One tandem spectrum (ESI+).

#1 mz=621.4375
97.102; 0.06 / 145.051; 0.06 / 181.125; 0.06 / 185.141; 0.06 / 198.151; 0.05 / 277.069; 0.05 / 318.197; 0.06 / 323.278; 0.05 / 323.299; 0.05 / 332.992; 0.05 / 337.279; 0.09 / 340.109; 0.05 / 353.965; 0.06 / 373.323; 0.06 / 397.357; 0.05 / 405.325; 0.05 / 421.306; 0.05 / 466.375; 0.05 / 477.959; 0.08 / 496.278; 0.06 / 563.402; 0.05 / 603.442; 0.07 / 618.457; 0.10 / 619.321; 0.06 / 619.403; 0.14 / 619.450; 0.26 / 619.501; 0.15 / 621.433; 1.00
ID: Best ion formula, uncertain: C34H62NaO8+. This ion alone may not settle the call. RT = 8.8 min

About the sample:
Sample origin: Homo sapiens
Mass spectrometer: maXis
Study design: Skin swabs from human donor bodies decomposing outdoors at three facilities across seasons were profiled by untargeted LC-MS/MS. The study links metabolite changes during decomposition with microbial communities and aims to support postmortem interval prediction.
Sample: method: reverse phase C18, positive ESI, maXis II; material: skin swab; clinical group: deceased; extract: 80% methanol; treatment: decomposition of donor body outdoors
Data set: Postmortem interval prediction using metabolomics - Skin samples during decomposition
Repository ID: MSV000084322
